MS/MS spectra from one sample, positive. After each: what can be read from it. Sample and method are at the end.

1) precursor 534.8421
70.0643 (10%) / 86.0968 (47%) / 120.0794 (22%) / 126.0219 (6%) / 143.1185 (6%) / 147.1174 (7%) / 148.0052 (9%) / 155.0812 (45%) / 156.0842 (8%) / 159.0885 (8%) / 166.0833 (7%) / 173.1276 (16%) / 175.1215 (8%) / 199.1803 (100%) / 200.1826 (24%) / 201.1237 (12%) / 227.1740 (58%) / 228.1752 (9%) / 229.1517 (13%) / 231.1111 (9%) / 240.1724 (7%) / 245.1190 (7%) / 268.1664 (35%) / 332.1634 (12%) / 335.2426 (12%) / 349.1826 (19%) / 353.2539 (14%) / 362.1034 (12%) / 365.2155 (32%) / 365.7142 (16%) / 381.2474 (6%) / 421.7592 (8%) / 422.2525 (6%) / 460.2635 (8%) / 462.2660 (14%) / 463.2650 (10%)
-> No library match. No formula scored well. Fragments with one fitting formula: 155.0812 C7H11N2O2+, 86.0968 C5H12N+, 70.0643 C4H8N+. Possible markers: 86.0968 (leucine or isoleucine immonium). tR 234 s.

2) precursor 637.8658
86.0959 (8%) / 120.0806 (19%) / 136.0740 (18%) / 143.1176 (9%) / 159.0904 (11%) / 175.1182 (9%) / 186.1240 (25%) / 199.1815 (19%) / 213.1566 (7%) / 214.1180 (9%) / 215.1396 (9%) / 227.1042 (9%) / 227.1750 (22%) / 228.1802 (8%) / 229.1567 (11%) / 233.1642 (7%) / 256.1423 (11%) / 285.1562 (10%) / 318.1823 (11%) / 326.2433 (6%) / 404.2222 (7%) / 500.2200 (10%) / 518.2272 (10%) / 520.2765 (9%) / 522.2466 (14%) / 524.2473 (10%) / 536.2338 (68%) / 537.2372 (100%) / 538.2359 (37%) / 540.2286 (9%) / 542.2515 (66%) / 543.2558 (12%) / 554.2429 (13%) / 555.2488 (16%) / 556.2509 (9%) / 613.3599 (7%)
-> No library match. No formula scored well. Fragments with one fitting formula: 143.1176 C7H15N2O+, 86.0959 C5H12N+. tR 237 s.

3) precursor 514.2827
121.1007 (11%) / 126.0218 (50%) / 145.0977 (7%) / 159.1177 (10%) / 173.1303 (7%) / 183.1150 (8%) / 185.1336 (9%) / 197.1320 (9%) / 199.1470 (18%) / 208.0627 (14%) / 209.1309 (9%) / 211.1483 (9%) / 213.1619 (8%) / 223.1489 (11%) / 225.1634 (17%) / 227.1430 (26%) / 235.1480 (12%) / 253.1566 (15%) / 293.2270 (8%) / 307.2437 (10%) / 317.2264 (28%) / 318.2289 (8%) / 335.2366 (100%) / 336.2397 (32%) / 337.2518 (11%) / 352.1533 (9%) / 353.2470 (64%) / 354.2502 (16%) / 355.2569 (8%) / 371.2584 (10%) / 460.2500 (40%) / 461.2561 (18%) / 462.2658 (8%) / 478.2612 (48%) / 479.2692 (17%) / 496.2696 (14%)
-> Tentatively 7-oxo-taurodeoxycholate, CC(CCC(=O)NCCS(=O)(=O)O)C1CCC2C3C(=O)CC4CC(O)CCC4(C)C3CC(O)C12C (C26H43NO7S, [M+H]+). Likely class: Steroids and steroid derivatives. tR 246 s.
Assigned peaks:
- 121.1007 C9H13+
- 126.0218 C2H8NO3S+
- 197.1320 C15H17+
- 199.1470 C15H19+
- 208.0627 C7H14NO4S+
- 211.1483 C16H19+
- 225.1634 C17H21+
- 227.1430 C16H19O+
- 235.1480 C18H19+
- 307.2437 C20H35S+
- 317.2264 C24H29+
- 335.2366 C24H31O+
- 337.2518 C24H33O+
- 353.2470 C24H33O2+
- 371.2584 C24H35O3+
- 460.2500 C26H38NO4S+ (loss of 3 H2O)
- 478.2612 C26H40NO5S+ (loss of 2 H2O)
- 479.2692 C26H41NO5S+•
- 496.2696 C26H42NO6S+ (loss of H2O)
Ranked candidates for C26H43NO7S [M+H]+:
- 0.70 7-oxo-taurodeoxycholate, CC(CCC(=O)NCCS(=O)(=O)O)C1CCC2C3C(=O)CC4CC(O)CCC4(C)C3CC(O)C12C
- 0.30 not listed

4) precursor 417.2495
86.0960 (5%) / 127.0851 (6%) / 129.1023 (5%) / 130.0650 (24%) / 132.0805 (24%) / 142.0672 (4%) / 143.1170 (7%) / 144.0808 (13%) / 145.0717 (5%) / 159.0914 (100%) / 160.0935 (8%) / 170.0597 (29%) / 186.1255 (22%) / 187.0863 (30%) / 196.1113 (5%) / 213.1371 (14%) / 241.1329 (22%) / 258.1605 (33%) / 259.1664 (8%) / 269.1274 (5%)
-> [M+H]+ of C22H32N4O4; a weak lead is CC(C)CC(NC(=O)C(NC(=O)C(N)Cc1c[nH]c2ccccc12)C(C)C)C(=O)O or something close to it. tR 225 s.
Assigned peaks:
- 86.0960 C5H12N+
- 129.1023 C6H13N2O+
- 130.0650 C9H8N+
- 132.0805 C9H10N+
- 143.1170 C7H15N2O+
- 144.0808 C10H10N+
- 145.0717 C4H9N4O2+
- 159.0914 C10H11N2+
- 170.0597 C11H8NO+
- 187.0863 C11H11N2O+
- 196.1113 C14H14N+
- 241.1329 C15H17N2O+
- 258.1605 C15H20N3O+
- 269.1274 C16H17N2O2+
Ranked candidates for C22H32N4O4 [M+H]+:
- 0.24 CC(C)CC(NC(=O)C(NC(=O)C(N)Cc1c[nH]c2ccccc12)C(C)C)C(=O)O
- 0.07 CCC(C)C(NC(=O)C(NC(=O)C(N)Cc1c[nH]c2ccccc12)C(C)C)C(=O)O
- 0.69 not listed

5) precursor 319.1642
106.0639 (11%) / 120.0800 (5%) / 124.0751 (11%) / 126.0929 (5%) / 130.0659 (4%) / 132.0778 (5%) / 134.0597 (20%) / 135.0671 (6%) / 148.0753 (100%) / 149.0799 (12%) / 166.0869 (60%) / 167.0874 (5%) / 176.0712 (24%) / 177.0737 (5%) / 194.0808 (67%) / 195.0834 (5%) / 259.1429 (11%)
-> Ion C17H23N2O4+, likely [M+H]+ of C17H22N2O4; structure open. tR 229 s.
Assigned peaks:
- 124.0751 C7H10NO+
- 130.0659 C9H8N+
- 134.0597 C8H8NO+
- 148.0753 C9H10NO+
- 166.0869 C9H12NO2+
- 176.0712 C10H10NO2+
- 194.0808 C10H12NO3+
- 259.1429 C15H19N2O2+ (loss of C2H4O2)

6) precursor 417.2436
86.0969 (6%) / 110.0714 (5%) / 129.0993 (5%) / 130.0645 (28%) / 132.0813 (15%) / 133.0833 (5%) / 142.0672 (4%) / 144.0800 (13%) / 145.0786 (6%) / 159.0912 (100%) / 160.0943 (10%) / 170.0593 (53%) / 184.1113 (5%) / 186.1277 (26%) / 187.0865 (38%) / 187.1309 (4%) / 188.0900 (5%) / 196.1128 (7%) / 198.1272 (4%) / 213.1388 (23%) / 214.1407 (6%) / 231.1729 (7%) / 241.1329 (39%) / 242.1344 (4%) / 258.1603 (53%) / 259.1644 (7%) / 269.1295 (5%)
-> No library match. No formula scored well. Fragments with one fitting formula: 159.0912 C10H11N2+, 144.0800 C10H10N+, 132.0813 C9H10N+, 130.0645 C9H8N+, 86.0969 C5H12N+. Possible markers: 159.0912 (tryptophan immonium), 130.0645 (indole methylene). tR 224 s.

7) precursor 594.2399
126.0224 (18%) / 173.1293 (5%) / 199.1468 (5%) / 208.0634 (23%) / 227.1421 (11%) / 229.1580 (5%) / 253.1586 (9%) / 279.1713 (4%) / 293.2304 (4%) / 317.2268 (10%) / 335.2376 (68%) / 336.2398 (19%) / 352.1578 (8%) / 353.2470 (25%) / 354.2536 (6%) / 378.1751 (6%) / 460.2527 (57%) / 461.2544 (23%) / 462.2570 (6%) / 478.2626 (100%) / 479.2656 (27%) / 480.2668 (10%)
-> Ion C26H44NO10S2+, likely [M+H]+ of C26H43NO10S2; structure open. Likely class: Steroids and steroid derivatives. tR 229 s.
Assigned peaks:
- 126.0224 C2H8NO3S+
- 199.1468 C15H19+
- 208.0634 C7H14NO4S+
- 227.1421 C16H19O+
- 229.1580 C16H21O+
- 253.1586 C18H21O+
- 317.2268 C24H29+
- 335.2376 C24H31O+
- 352.1578 C18H26NO4S+
- 353.2470 C24H33O2+
Ranked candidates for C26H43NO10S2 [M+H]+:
- 0.04 CC(CCC(=O)NCCS(=O)(=O)O)C1CCC2C3C(=O)CC4CC(OS(=O)(=O)O)CCC4(C)C3CC(O)C12C (in silico)
- 0.03 CC(CCC(=O)NCCS(=O)(=O)O)C1CCC2C3C(OS(=O)(=O)O)CC4CC(=O)CCC4(C)C3CC(O)C12C (in silico)
- 0.03 CC(CCC(=O)NCCS(=O)(=O)O)C1CCC2C3C(O)CC4CC(=O)CCC4(C)C3CC(OS(=O)(=O)O)C12C (in silico)
- 0.90 not listed

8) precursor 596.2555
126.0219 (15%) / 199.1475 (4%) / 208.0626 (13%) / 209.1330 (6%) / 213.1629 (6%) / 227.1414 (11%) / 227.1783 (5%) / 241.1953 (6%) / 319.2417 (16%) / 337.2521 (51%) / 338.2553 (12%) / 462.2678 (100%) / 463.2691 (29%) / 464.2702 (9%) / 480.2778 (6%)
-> [M+H]+ of C26H45NO10S2; a weak lead is 3-Sulfocholyltaurine, CC(CCC(=O)NCCS(=O)(=O)O)C1CCC2C3C(O)CC4CC(OS(=O)(=O)O)CCC4(C)C3CC(O)C12C or something close to it. Likely class: Steroids and steroid derivatives. tR 237 s.
Assigned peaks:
- 126.0219 C2H8NO3S+
- 199.1475 C15H19+
- 208.0626 C7H14NO4S+
- 209.1330 C16H17+
- 213.1629 C16H21+
- 227.1783 C17H23+
- 241.1953 C18H25+
- 319.2417 C24H31+
- 337.2521 C24H33O+
- 480.2778 C22H42NO10+
Ranked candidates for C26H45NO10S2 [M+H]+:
- 0.40 3-Sulfocholyltaurine, CC(CCC(=O)NCCS(=O)(=O)O)C1CCC2C3C(O)CC4CC(OS(=O)(=O)O)CCC4(C)C3CC(O)C12C
- 0.13 CC(CCC(=O)NCCS(=O)(=O)O)C1CCC2C3C(OS(=O)(=O)O)CC4CC(O)CCC4(C)C3CC(O)C12C
- 0.06 CC(CCC(=O)NCCS(=O)(=O)O)C1CCC2C3C(OS(=O)(=O)O)C(O)C4CC(O)CCC4(C)C3CCC12C
- 0.41 not listed

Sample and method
Species: Mus musculus
MS platform: impact
Method: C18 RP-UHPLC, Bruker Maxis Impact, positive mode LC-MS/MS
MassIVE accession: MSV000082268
